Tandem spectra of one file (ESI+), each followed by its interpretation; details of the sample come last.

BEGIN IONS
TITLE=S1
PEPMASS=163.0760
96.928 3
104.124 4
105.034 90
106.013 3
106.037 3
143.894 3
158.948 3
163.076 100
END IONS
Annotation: Composition C10H11O2+; not identified further. This scan alone may not settle the call. Estimated probability 0.98. tR 6.3 min.
Peaks: 105.034 C7H5O+ (loss of C3H6O); 163.076 precursor
Possible structures for C10H10O2 [M+H]+ (probability): Benzoylacetone, CC(=O)CC(=O)c1ccccc1 0.26; Allyl benzoate, C=CCOC(=O)c1ccccc1 0.13; cyclopropyl benzoate, O=C(OC1CC1)c1ccccc1 0.03; other 0.58

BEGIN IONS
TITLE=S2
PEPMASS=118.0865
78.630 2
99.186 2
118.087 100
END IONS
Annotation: Composition C5H12NO2+; not identified further. This scan alone may not settle the call. tR 6.2 min.

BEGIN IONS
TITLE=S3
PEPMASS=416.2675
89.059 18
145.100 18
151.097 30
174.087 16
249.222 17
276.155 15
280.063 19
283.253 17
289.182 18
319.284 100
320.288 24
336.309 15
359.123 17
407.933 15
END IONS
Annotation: Composition C18H42NO7S+; not identified further. This scan alone may not settle the call. tR 6.3 min.

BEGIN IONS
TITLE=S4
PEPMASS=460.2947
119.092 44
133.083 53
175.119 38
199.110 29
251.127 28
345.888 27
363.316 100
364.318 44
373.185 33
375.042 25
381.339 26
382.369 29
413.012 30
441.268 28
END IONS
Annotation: Composition C20H46NO8S+; not identified further. This scan alone may not settle the call. tR 6.4 min.

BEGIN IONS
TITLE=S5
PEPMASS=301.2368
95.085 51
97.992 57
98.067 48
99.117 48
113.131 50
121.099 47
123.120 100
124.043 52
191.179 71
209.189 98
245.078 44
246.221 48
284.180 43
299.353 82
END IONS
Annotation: Best ion formula, uncertain: C17H33O4+. Some main peaks are unassigned, so the spectrum may be mixed. tR 6.3 min.

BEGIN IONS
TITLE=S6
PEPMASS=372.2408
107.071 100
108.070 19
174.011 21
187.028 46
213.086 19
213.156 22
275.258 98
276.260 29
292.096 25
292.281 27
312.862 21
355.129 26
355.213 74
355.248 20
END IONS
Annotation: Composition C16H38NO6S+; not identified further. This scan alone may not settle the call. tR 6.2 min.

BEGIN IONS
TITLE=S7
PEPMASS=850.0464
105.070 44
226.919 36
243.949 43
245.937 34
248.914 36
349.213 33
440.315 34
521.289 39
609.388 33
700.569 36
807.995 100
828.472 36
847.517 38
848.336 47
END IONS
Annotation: Precursor loses C3H6 to 807.995. Fragments with one fitting formula: 105.070 C8H9+. No formula scored well. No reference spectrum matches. tR 6.2 min.

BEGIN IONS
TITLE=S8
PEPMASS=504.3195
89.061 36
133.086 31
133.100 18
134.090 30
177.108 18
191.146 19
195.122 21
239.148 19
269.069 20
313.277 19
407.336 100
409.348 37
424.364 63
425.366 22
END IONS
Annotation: Best ion formula, uncertain: C22H50NO9S+. This scan alone may not settle the call. tR 6.4 min.

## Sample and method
Species: Homo sapiens
Mass spectrometer: maXis
Time: week 9
Method: C18 positive ESI, maXis Q-TOF
Clinical group: healthy
Treatment: personal products resumed
Material: skin swab, Face
Title: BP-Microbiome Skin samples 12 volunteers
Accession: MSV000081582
